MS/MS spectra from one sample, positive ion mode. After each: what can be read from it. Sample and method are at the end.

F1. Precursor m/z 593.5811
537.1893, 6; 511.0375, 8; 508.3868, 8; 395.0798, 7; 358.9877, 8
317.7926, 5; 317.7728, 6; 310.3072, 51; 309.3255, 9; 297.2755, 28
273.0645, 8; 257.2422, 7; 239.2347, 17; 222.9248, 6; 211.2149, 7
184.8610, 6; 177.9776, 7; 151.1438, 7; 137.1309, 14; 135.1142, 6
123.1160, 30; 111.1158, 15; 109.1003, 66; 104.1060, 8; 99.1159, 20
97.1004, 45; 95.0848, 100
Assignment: By mass alone: 137.1309 C10H17+, 123.1160 C9H15+, 111.1158 C8H15+, 109.1003 C8H13+, 104.1060 C5H14NO+, 99.1159 C7H15+, 97.1004 C7H13+, 95.0848 C7H11+. Formula: undetermined. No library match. RT = 62.6 min

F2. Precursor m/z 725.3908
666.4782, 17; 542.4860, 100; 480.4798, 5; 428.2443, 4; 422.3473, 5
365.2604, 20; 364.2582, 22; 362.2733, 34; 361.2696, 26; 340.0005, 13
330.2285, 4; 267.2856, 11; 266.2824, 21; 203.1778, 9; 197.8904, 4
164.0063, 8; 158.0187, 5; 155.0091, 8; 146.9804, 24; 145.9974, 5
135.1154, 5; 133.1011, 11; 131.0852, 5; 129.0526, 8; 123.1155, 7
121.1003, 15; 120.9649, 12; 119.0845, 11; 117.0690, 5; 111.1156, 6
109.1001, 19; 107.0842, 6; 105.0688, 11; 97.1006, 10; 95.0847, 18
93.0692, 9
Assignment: By mass alone: 123.1155 C9H15+, 121.1003 C9H13+, 119.0845 C9H11+, 111.1156 C8H15+, 109.1001 C8H13+, 107.0842 C8H11+, 105.0688 C8H9+, 97.1006 C7H13+, 95.0847 C7H11+, 93.0692 C7H9+. Formula: undetermined. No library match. RT = 62.9 min

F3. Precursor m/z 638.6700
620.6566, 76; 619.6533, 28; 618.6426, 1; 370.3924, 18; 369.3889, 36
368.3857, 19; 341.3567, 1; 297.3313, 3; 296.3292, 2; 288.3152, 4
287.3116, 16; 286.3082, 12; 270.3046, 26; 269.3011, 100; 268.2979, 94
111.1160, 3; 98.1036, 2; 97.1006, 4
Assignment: Likely inorganic or metal-containing ion. This scan alone may not settle the call. RT = 63.0 min

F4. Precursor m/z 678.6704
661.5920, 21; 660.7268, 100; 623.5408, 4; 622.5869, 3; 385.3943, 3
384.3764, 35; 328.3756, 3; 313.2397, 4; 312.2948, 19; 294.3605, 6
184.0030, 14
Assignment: Ion formula probably C44H88NO3+. This scan alone may not settle the call. RT = 63.2 min

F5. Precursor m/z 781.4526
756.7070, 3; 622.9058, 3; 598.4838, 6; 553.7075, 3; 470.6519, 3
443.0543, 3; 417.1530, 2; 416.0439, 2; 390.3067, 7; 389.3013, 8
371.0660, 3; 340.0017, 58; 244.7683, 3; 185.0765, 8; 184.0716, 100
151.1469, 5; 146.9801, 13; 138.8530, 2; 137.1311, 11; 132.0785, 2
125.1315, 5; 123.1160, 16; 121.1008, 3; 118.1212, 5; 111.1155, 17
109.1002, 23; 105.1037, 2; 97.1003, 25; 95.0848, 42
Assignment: By mass alone: 137.1311 C10H17+, 125.1315 C9H17+, 123.1160 C9H15+, 111.1155 C8H15+, 109.1002 C8H13+, 97.1003 C7H13+, 95.0848 C7H11+. Formula: undetermined. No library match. RT = 63.2 min

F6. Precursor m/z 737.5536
673.1112, 3; 578.7214, 3; 421.4708, 4; 406.0819, 2; 357.2264, 3
263.2346, 3; 261.9089, 3; 211.0347, 11 C6H12O6P+; 186.0759, 23; 185.0754, 38
184.0718, 100 C5H15NO4P+; 175.0014, 3; 165.8369, 3; 155.0091, 20 C3H8O5P+; 146.9809, 3
121.1000, 5 C9H13+; 95.0842, 3; 93.8680, 2
Assignment: Probably SM 37:5;O2, C42H77N2O6P, as [M+H]+. RT = 63.7 min

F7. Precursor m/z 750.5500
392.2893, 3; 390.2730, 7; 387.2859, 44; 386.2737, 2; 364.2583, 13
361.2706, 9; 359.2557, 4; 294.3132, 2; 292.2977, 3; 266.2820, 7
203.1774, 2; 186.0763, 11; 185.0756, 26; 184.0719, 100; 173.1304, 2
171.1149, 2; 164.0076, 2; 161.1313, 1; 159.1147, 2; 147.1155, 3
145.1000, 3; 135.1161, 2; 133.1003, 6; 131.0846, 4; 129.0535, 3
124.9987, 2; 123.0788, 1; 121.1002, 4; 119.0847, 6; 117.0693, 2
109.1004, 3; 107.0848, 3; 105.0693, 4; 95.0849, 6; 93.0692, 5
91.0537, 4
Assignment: By mass alone: 133.1003 C10H13+, 119.0847 C9H11+, 95.0849 C7H11+, 93.0692 C7H9+. Formula: undetermined. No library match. RT = 63.8 min

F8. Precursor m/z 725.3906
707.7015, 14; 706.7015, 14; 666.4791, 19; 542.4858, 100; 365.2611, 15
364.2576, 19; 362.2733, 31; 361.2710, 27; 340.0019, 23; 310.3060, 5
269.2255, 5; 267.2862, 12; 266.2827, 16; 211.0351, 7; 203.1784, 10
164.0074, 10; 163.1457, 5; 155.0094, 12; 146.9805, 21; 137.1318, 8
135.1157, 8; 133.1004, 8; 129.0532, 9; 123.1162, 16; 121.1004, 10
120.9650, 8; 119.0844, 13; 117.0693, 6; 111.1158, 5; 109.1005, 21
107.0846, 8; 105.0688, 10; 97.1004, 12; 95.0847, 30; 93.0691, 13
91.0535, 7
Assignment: By mass alone: 137.1318 C10H17+, 135.1157 C10H15+, 133.1004 C10H13+, 129.0532 C6H9O3+, 123.1162 C9H15+, 121.1004 C9H13+, 119.0844 C9H11+, 117.0693 C9H9+, 109.1005 C8H13+, 107.0846 C8H11+, 105.0688 C8H9+, 97.1004 C7H13+, 95.0847 C7H11+, 93.0691 C7H9+, 91.0535 C7H7+. Formula: undetermined. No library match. RT = 64.0 min

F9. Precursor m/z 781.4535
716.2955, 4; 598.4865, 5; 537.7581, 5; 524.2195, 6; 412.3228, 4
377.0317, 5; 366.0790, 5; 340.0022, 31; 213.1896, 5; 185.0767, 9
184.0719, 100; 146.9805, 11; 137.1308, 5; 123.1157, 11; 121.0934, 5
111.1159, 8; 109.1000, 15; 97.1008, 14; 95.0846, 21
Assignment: By mass alone: 123.1157 C9H15+, 111.1159 C8H15+, 109.1000 C8H13+, 97.1008 C7H13+, 95.0846 C7H11+. Formula: undetermined. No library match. RT = 64.3 min

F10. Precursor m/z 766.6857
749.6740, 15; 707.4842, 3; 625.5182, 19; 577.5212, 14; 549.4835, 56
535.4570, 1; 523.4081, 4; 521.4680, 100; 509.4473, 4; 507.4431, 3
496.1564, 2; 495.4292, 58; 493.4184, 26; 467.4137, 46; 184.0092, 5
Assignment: The ion is C47H92NO6+. This scan alone may not settle the call. RT = 64.3 min

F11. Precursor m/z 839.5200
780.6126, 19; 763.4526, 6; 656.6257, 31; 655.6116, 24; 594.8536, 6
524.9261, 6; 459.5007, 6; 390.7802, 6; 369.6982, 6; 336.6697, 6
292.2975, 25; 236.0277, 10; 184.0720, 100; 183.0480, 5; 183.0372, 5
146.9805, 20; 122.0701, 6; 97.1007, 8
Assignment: By mass alone: 122.0701 C6H8N3+, 97.1007 C7H13+. Formula: undetermined. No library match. RT = 64.5 min

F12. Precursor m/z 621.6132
457.4194, 8; 369.1275, 8; 332.9626, 8; 320.1743, 7; 315.2907, 7
297.2763, 30 C19H37O2+; 239.2350, 11 C16H31O+; 231.7345, 7; 225.9069, 8; 183.1438, 7
137.1306, 9 C10H17+; 123.1160, 35 C9H15+; 119.8823, 6; 111.1157, 17 C8H15+; 109.1003, 67 C8H13+
99.1162, 14 C7H15+; 97.1005, 51 C7H13+; 95.0848, 100 C7H11+; 93.8863, 8
Assignment: Ion formula probably C41H81O3+. RT = 64.7 min

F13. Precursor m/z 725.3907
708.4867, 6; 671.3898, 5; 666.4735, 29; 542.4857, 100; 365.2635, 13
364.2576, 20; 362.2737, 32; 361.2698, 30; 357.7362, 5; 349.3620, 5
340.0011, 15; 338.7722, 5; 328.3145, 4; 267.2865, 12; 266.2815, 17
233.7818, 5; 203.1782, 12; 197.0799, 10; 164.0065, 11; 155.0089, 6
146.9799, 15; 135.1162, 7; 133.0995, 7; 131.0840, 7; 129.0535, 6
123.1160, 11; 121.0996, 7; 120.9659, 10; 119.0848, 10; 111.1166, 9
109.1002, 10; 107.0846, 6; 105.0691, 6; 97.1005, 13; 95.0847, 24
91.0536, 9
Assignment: By mass alone: 135.1162 C10H15+, 133.0995 C10H13+, 131.0840 C10H11+, 129.0535 C6H9O3+, 123.1160 C9H15+, 119.0848 C9H11+, 109.1002 C8H13+, 107.0846 C8H11+, 105.0691 C8H9+, 97.1005 C7H13+, 95.0847 C7H11+, 91.0536 C7H7+. Formula: undetermined. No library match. RT = 64.9 min

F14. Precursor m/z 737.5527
680.5194, 3; 573.4414, 3; 554.0396, 3; 459.5410, 3; 308.8879, 3
232.2801, 3; 229.2363, 3; 211.0345, 10 C6H12O6P+; 186.0758, 23; 185.0755, 36
184.0717, 100 C5H15NO4P+; 181.0502, 4; 155.0089, 20 C3H8O5P+; 146.9798, 5; 121.1009, 4 C9H13+
109.1004, 5 C8H13+; 95.0845, 6 C7H11+
Assignment: Probably SM 37:5;O2, C42H77N2O6P, as [M+H]+. RT = 65.0 min

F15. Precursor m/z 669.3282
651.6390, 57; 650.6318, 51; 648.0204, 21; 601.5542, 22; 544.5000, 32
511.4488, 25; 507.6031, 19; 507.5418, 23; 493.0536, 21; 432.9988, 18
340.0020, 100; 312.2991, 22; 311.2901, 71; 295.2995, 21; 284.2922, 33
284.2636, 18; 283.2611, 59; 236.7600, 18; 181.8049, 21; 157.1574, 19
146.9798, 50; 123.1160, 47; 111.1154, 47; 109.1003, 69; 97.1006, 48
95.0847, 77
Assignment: Ion formula probably C34H55O9P2+. This spectrum alone may not be enough to confirm it. RT = 65.1 min

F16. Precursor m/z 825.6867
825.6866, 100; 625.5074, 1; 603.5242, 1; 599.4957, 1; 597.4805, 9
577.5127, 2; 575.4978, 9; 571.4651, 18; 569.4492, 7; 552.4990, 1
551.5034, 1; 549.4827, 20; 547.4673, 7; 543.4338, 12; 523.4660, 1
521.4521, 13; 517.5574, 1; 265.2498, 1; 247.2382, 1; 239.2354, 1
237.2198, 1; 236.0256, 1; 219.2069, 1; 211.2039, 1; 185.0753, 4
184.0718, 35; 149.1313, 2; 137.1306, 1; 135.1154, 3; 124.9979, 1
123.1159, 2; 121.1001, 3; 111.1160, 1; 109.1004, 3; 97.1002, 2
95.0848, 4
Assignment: By mass alone: 135.1154 C10H15+, 123.1159 C9H15+, 121.1001 C9H13+, 109.1004 C8H13+, 97.1002 C7H13+, 95.0848 C7H11+. Formula: undetermined. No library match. RT = 66.2 min

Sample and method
Organism: Homo sapiens
Mass spectrometer: LTQ Orbitrap Velos
Preparation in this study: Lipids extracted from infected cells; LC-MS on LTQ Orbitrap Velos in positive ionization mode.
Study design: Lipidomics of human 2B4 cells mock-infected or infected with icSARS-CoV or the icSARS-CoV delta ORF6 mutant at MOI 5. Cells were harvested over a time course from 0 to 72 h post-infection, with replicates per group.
Time: 48 h post-infection
Material: cells
Treatment: icSARS-CoV delta ORF6 mutant infection
Dose: MOI 5
Strain: 2B4
Method: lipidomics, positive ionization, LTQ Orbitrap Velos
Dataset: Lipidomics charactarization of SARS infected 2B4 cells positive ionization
Keywords: proteomics
MassIVE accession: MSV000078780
